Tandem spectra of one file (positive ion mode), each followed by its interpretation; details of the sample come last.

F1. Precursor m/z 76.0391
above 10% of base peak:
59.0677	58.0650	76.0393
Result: Best ion formula, uncertain: C2H6NO2+. Much of the strong signal is not assigned to this ion. Eluted at 950 s. Collision energy 50.

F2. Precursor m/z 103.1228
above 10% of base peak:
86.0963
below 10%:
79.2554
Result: Likely formula C5H14N2 ([M+H]+, ion C5H15N2+). This scan alone may not settle the call. Confidence 0.79. Eluted at 951 s. Collision energy 50.
Peak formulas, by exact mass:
86.0963 C5H12N+ (NH3 lost)
Chance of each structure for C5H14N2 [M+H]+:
33% Cadaverine, NCCCCCN
7% Dimethylaminopropylamine, CN(C)CCCN
5% N'-methyl-N'-propan-2-ylmethanediamine, CC(C)N(C)CN
55% none of these

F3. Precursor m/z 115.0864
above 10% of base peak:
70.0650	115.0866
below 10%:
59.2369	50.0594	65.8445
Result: Composition C5H11N2O+; not identified further. This scan alone may not settle the call. Confidence 0.98. Eluted at 951 s. Collision energy 50.
Peak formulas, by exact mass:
70.0650 C4H8N+ (CH3NO lost)
115.0866 precursor
Chance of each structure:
30% Ornithine, NCCCC(N)C(=O)O as [M+H-H2O]+
7% prolinamide, NC(=O)C1CCCN1 as [M+H]+
3% 3-aminopiperidin-2-one, NC1CCCNC1=O as [M+H]+
60% none of these

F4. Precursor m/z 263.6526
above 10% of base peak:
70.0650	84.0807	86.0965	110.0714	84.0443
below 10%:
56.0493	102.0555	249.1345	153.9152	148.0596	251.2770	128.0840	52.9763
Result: Small ions: 56.0493 C3H6N+. Eluted at 951 s. Collision energy 50.

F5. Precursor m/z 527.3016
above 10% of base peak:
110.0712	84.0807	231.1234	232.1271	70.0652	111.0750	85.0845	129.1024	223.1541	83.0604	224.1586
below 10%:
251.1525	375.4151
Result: Likely formula C23H39N7O7 ([M+H]+, ion C23H40N7O7+). What was isolated is the M+1 isotope of that ion. Confidence 0.93. Eluted at 951 s. Collision energy 50.

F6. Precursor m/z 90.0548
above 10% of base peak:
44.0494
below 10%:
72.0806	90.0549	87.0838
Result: Likely formula C3H7NO2 ([M+H]+, ion C3H8NO2+). Confidence 0.83. Eluted at 952 s. Collision energy 50.
Peak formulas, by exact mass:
44.0494 C2H6N+ (CH2O2 lost)
90.0549 precursor
Chance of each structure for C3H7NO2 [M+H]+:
37% Sarcosine, CNCC(=O)O
63% none of these

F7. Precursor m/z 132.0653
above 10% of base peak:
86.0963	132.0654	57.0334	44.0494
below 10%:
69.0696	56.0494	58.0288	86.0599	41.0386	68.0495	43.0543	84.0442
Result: Composition C5H10NO3+; not identified further. Much of the strong signal is not assigned to this ion. The spectrum may be mixed. Eluted at 952 s. Collision energy 50.

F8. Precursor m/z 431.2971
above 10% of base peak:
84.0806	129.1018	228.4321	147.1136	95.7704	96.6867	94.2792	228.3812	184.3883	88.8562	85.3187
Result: Likely formula C19H38N6O5 ([M+H]+, ion C19H39N6O5+). Class: Polypeptides. This scan alone may not settle the call. Confidence 0.89. Eluted at 952 s. Collision energy 50.
Peak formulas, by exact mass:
84.0806 C5H10N+
129.1018 C6H13N2O+
147.1136 C6H15N2O2+

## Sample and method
Instrument: Thermo Orbitrap Exploris 240
Run type: pooled QC
This injection: material: Bacterial cells
Study: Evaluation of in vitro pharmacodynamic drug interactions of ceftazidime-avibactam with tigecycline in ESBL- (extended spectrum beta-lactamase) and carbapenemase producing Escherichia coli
